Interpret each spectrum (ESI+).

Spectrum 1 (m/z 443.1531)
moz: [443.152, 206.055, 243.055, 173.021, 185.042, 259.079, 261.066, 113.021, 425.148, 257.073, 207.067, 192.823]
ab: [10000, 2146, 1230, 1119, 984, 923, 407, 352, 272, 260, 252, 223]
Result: Tentative composition C18H28NaO11+. Elutes at 1.4 min.
Peak assignments: 443.152 C18H28NaO11+ (precursor); 259.079 C9H16NaO7+; 206.055 C9H11NaO4+•; 185.042 C6H10NaO5+; 173.021 C8H6NaO3+; 113.021 C3H6NaO3+

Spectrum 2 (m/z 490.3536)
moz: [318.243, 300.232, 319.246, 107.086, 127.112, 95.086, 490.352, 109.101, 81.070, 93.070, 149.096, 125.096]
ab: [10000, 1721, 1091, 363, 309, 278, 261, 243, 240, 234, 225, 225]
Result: Ranked ion formulas (unconfirmed): C29H48NO5+ 0.82. Under C29H48NO5+: main product ions: 318.243 C20H32NO2+, 300.232 C20H30NO+. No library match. Elutes at 5.3 min.

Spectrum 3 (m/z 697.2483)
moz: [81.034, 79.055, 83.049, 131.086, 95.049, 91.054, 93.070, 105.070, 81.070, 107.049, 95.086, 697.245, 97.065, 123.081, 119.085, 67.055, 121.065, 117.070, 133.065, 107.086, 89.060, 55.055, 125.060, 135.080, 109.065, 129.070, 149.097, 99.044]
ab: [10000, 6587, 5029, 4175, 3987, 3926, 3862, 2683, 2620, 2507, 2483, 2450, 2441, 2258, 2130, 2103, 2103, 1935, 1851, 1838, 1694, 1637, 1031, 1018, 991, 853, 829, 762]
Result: Tentative composition C34H42NaO14+. This ion alone may not settle the call. Elutes at 3.7 min.
Peak assignments: 697.245 C34H42NaO14+ (precursor); 149.097 C10H13O+; 135.080 C9H11O+; 133.065 C9H9O+; 131.086 C10H11+; 129.070 C10H9+; 125.060 C7H9O2+; 123.081 C8H11O+; 121.065 C8H9O+; 119.085 C9H11+; 117.070 C9H9+; 109.065 C7H9O+; 107.086 C8H11+; 107.049 C7H7O+; 105.070 C8H9+; 99.044 C5H7O2+; 97.065 C6H9O+; 95.086 C7H11+; 95.049 C6H7O+; 93.070 C7H9+; 91.054 C7H7+; 89.060 C4H9O2+; 83.049 C5H7O+; 81.070 C6H9+; 81.034 C5H5O+; 79.055 C6H7+; 67.055 C5H7+; 55.055 C4H7+

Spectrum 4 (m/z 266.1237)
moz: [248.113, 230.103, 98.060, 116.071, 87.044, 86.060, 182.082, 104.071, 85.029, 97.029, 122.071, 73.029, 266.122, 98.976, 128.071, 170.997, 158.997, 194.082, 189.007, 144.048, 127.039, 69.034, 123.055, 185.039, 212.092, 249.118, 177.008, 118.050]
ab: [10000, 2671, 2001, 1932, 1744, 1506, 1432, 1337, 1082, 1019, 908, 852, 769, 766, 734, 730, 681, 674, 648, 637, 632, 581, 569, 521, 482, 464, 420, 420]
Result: Tentatively 1-[(3-carboxypropyl)amino]-1-deoxy-fructofuranose, O=C(O)CCCNCC1(O)OC(CO)C(O)C1O or a related isomer (C10H19NO7, [M+H]+). Likely class: Carboxylic acids and derivatives. Elutes at 0.3 min.
Peak assignments: 266.122 C10H20NO7+ (precursor); 248.113 C10H18NO6+ (H2O lost); 230.103 C10H16NO5+ (2 H2O lost); 212.092 C10H14NO4+ (3 H2O lost); 194.082 C10H12NO3+ (H8O4 lost); 182.082 C9H12NO3+ (CH8O4 lost); 128.071 C6H10NO2+; 127.039 C6H7O3+; 118.050 C4H8NO3+; 116.071 C5H10NO2+; 104.071 C4H10NO2+; 98.060 C5H8NO+; 97.029 C5H5O2+; 87.044 C4H7O2+; 86.060 C4H8NO+; 85.029 C4H5O2+; 73.029 C3H5O2+; 69.034 C4H5O+
Possible structures for C10H19NO7 [M+H]+ (probability): 1-[(3-carboxypropyl)amino]-1-deoxy-fructofuranose, O=C(O)CCCNCC1(O)OC(CO)C(O)C1O, p=0.37; O=C(O)CCCNCC1(O)OCC(O)C(O)C1O, p=0.03; not listed, p=0.60

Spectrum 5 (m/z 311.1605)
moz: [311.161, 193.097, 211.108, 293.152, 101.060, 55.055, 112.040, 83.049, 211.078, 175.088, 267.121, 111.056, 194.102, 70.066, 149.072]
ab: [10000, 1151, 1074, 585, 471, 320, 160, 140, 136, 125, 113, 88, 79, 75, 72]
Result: Tentative composition C15H23N2O5+. Elutes at 2.3 min.
Peak assignments: 311.161 C15H23N2O5+ (precursor); 211.108 C10H15N2O3+; 193.097 C10H13N2O2+; 175.088 C10H11N2O+; 149.072 C8H9N2O+; 112.040 C5H6NO2+; 111.056 C5H7N2O+; 101.060 C5H9O2+; 83.049 C5H7O+; 70.066 C4H8N+; 55.055 C4H7+
Possible structures for C15H22N2O5 [M+H]+ (probability): 5-[[3-(4-carboxybutoxy)-2-pyridinyl]amino]pentanoic acid, O=C(O)CCCCNc1ncccc1OCCCCC(=O)O, p=0.31; O=C(O)CCCCN(CCCCC(=O)O)c1ncccc1O (in silico), p=0.03; not listed, p=0.66

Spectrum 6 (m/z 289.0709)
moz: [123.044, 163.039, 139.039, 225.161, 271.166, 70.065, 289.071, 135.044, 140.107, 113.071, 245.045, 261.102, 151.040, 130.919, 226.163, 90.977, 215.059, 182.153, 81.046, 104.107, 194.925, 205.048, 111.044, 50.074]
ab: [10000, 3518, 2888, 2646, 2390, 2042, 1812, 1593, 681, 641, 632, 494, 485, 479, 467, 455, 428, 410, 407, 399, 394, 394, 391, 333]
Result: Small ions: 123.044 C7H7O2+, 113.071 C5H9N2O+, 70.065 C4H8N+. Possible markers: 70.065 (proline immonium). No confident formula. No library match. Elutes at 1.8 min.

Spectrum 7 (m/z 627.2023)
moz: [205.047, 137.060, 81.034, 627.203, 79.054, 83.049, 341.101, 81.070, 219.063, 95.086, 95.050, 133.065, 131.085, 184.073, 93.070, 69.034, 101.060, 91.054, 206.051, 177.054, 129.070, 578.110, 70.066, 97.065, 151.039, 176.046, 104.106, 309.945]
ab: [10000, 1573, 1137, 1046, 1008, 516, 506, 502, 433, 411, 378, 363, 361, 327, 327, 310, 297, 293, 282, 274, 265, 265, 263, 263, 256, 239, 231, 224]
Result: Tentative composition C30H36NaO13+. Elutes at 3.2 min.
Peak assignments: 627.203 C30H36NaO13+ (precursor); 219.063 C10H12NaO4+; 205.047 C9H10NaO4+; 137.060 C8H9O2+; 95.086 C7H11+; 83.049 C5H7O+; 81.070 C6H9+; 81.034 C5H5O+; 79.054 C6H7+

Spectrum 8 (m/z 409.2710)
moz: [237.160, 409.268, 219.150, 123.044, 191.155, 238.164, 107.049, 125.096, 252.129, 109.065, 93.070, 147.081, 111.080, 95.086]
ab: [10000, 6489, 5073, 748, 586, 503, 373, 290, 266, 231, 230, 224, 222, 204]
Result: Small ions: 123.044 C7H7O2+. Ranked ion formulas (unconfirmed): C22H37N2O5+ 0.15. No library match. Elutes at 3.9 min.

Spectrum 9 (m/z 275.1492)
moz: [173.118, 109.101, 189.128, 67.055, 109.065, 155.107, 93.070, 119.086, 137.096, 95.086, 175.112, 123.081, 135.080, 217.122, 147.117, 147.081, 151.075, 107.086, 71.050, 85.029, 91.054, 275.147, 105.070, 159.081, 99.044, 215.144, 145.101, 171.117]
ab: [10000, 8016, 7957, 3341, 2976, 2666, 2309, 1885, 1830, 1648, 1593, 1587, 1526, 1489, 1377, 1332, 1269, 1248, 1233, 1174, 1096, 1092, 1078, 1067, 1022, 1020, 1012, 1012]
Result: Tentative composition C13H23O6+. This scan alone may not settle the call. Elutes at 2.9 min.
Peak assignments: 275.147 C13H23O6+ (precursor); 175.112 C12H15O+; 173.118 C9H17O3+; 159.081 C11H11O+; 155.107 C9H15O2+; 151.075 C9H11O2+; 147.117 C11H15+; 147.081 C10H11O+; 145.101 C11H13+; 137.096 C9H13O+; 135.080 C9H11O+; 123.081 C8H11O+; 119.086 C9H11+; 109.101 C8H13+; 109.065 C7H9O+; 107.086 C8H11+; 105.070 C8H9+; 99.044 C5H7O2+; 95.086 C7H11+; 93.070 C7H9+; 91.054 C7H7+; 85.029 C4H5O2+; 71.050 C4H7O+; 67.055 C5H7+

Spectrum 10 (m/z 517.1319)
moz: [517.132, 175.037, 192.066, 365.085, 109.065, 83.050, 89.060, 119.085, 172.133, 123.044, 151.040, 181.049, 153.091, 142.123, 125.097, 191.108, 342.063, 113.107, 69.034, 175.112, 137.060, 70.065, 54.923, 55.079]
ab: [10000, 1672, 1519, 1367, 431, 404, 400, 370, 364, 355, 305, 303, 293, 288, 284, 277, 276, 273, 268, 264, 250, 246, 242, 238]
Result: Small ions: 172.133 C9H18NO2+, 142.123 C8H16NO+, 125.097 C8H13O+, 123.044 C7H7O2+, 119.085 C9H11+, 113.107 C6H13N2+, 109.065 C7H9O+, 89.060 C4H9O2+, 83.050 C5H7O+, 70.065 C4H8N+, 69.034 C4H5O+. Possible markers: 89.060 (polyethylene glycol unit). Ranked ion formulas (unconfirmed): C19H26N4O11P+ 0.09. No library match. Elutes at 3.3 min.

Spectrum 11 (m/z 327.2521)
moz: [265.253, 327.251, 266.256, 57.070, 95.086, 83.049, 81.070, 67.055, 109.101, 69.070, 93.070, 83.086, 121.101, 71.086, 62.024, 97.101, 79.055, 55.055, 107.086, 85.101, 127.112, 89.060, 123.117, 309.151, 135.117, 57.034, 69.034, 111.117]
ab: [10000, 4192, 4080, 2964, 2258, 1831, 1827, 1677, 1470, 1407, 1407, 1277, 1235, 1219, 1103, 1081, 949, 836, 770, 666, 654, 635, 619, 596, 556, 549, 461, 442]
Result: Tentative composition C19H35O4+. Elutes at 6.1 min.
Peak assignments: 327.251 C19H35O4+ (precursor); 265.253 C18H33O+ (CH2O3 lost); 135.117 C10H15+; 127.112 C8H15O+; 123.117 C9H15+; 121.101 C9H13+; 111.117 C8H15+; 109.101 C8H13+; 107.086 C8H11+; 97.101 C7H13+; 95.086 C7H11+; 93.070 C7H9+; 85.101 C6H13+; 83.086 C6H11+; 83.049 C5H7O+; 81.070 C6H9+; 79.055 C6H7+; 71.086 C5H11+; 69.070 C5H9+; 69.034 C4H5O+; 67.055 C5H7+; 57.070 C4H9+; 57.034 C3H5O+; 55.055 C4H7+

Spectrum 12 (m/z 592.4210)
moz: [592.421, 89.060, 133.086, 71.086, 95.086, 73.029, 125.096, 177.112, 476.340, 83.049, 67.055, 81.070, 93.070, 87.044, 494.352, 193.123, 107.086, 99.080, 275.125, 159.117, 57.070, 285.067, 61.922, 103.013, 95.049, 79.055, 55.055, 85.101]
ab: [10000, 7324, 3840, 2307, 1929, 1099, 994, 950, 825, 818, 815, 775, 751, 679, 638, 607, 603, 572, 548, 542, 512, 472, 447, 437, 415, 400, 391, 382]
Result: Ranked ion formulas (unconfirmed): C34H58NO7+ 0.87. Under C34H58NO7+: peaks explained: 476.340 C28H46NO5+, 193.123 C12H17O2+, 159.117 C12H15+, 125.096 C8H13O+, 107.086 C8H11+, 99.080 C6H11O+, 95.086 C7H11+, 95.049 C6H7O+, 93.070 C7H9+, 87.044 C4H7O2+, 85.101 C6H13+, 83.049 C5H7O+, 81.070 C6H9+, 79.055 C6H7+, 73.029 C3H5O2+, 71.086 C5H11+, 67.055 C5H7+, 57.070 C4H9+, 55.055 C4H7+. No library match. Elutes at 6.0 min.

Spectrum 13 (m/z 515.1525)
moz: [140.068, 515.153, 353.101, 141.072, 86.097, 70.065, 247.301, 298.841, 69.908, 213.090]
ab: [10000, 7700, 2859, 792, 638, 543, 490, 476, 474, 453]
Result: Mass differences fit C6H10O5 to 353.101. Small ions: 86.097 C5H12N+, 70.065 C4H8N+. No confident formula. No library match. Elutes at 2.1 min.

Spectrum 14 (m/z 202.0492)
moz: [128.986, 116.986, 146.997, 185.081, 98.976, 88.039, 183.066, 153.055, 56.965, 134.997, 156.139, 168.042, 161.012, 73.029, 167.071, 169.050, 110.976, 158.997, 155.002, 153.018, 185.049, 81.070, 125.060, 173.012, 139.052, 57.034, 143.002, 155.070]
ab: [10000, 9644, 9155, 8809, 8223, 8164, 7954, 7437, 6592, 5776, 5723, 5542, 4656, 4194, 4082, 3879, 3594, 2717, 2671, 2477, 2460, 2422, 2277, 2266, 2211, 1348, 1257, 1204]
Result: Small ions: 153.055 C8H9O3+, 125.060 C7H9O2+, 88.039 C3H6NO2+, 73.029 C3H5O2+, 57.034 C3H5O+. No confident formula. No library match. Elutes at 2.0 min.

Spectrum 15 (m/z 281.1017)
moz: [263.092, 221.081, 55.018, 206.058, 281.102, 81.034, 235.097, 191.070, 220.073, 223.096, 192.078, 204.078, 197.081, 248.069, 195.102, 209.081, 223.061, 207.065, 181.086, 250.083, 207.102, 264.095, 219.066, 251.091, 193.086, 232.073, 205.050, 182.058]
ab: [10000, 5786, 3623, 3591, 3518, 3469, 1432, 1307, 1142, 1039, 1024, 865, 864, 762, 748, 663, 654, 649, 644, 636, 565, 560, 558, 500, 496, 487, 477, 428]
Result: Ion formula C14H17O6+; adduct and structure open. This scan alone may not settle the call. Elutes at 2.0 min.
Peak assignments: 281.102 C14H17O6+ (precursor); 263.092 C14H15O5+ (H2O lost); 251.091 C13H15O5+ (CH2O lost); 235.097 C13H15O4+ (CH2O2 lost); 223.096 C12H15O4+ (C2H2O2 lost); 223.061 C11H11O5+ (C3H6O lost); 221.081 C12H13O4+ (C2H4O2 lost); 220.073 C12H12O4+•; 219.066 C12H11O4+ (C2H6O2 lost); 209.081 C11H13O4+ (C3H4O2 lost); 207.102 C12H15O3+ (C2H2O3 lost); 207.065 C11H11O4+ (C3H6O2 lost); 206.058 C11H10O4+•; 205.050 C11H9O4+ (C3H8O2 lost); 197.081 C10H13O4+ (C4H4O2 lost); 195.102 C11H15O3+ (C3H2O3 lost); 193.086 C11H13O3+ (C3H4O3 lost); 192.078 C11H12O3+•; 191.070 C11H11O3+ (C3H6O3 lost); 181.086 C10H13O3+; 81.034 C5H5O+; 55.018 C3H3O+

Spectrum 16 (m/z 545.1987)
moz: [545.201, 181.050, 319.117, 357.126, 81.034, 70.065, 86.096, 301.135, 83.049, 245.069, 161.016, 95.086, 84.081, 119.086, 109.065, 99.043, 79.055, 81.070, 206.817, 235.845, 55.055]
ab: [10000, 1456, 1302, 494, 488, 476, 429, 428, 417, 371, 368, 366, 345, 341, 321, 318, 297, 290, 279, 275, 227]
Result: Small ions: 119.086 C9H11+, 109.065 C7H9O+, 95.086 C7H11+, 86.096 C5H12N+, 84.081 C5H10N+, 83.049 C5H7O+, 81.070 C6H9+, 81.034 C5H5O+, 79.055 C6H7+, 70.065 C4H8N+, 55.055 C4H7+. Possible markers: 86.096 (leucine or isoleucine immonium), 84.081 (lysine or pipecolate immonium), 70.065 (proline immonium). No confident formula. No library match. Elutes at 3.2 min.

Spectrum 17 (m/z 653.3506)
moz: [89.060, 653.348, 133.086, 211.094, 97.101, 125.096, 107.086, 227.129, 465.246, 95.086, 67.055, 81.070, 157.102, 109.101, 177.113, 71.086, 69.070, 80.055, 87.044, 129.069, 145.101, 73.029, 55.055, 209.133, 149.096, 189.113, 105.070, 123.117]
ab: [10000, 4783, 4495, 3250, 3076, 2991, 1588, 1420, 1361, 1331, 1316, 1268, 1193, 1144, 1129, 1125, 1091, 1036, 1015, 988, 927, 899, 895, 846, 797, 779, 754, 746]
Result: Small ions: 157.102 C12H13+, 145.101 C11H13+, 133.086 C6H13O3+, 125.096 C8H13O+, 123.117 C9H15+, 109.101 C8H13+, 107.086 C8H11+, 105.070 C8H9+, 97.101 C7H13+, 95.086 C7H11+, 89.060 C4H9O2+, 87.044 C4H7O2+, 81.070 C6H9+, 73.029 C3H5O2+, 71.086 C5H11+, 69.070 C5H9+, 67.055 C5H7+, 55.055 C4H7+. Possible markers: 133.086 (polyethylene glycol unit), 89.060 (polyethylene glycol unit). Ranked ion formulas (unconfirmed): C32H54NaO12+ 0.22. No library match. Elutes at 6.0 min.

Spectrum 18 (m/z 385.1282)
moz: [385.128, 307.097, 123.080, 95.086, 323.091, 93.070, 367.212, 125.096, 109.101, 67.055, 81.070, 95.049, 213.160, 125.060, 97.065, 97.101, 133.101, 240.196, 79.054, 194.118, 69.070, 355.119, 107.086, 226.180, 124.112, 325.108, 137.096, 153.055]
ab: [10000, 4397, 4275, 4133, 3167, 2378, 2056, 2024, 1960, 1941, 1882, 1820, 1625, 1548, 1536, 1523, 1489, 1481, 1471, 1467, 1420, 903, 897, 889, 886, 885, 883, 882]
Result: Tentative composition C21H21O7+. This ion alone may not settle the call. Elutes at 4.2 min.
Peak assignments: 385.128 C21H21O7+ (precursor); 355.119 C20H19O6+ (CH2O lost); 325.108 C19H17O5+ (C2H4O2 lost); 323.091 C19H15O5+ (C2H6O2 lost); 307.097 C19H15O4+ (C2H6O3 lost); 153.055 C8H9O3+; 137.096 C9H13O+; 133.101 C10H13+; 125.096 C8H13O+; 125.060 C7H9O2+; 123.080 C8H11O+; 109.101 C8H13+; 107.086 C8H11+; 97.101 C7H13+; 97.065 C6H9O+; 95.086 C7H11+; 95.049 C6H7O+; 93.070 C7H9+; 81.070 C6H9+; 79.054 C6H7+; 69.070 C5H9+; 67.055 C5H7+

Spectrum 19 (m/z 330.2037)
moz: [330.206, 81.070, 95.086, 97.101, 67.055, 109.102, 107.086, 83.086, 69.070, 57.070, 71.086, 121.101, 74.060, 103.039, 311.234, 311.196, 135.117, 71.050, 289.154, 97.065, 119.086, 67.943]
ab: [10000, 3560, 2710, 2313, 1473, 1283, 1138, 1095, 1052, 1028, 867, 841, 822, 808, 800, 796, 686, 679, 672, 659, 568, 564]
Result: Likely formula C18H29NO3 ([M+Na]+, ion C18H29NNaO3+). This ion alone may not settle the call. Elutes at 6.1 min.
Peak assignments: 330.206 C18H29NNaO3+ (precursor); 135.117 C10H15+; 121.101 C9H13+; 119.086 C9H11+; 109.102 C8H13+; 107.086 C8H11+; 103.039 C4H7O3+; 97.101 C7H13+; 97.065 C6H9O+; 95.086 C7H11+; 83.086 C6H11+; 81.070 C6H9+; 74.060 C3H8NO+; 71.086 C5H11+; 71.050 C4H7O+; 69.070 C5H9+; 67.055 C5H7+; 57.070 C4H9+

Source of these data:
Species: Homo sapiens
MS platform: Q Exactive
Run details: extract: 50% ethanol; material: feces; method: C18 RP-UHPLC Q Exactive positive; swab type: S3
Project: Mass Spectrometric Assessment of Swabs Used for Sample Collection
Keywords: Swab, metabolomics, GNPS, feces
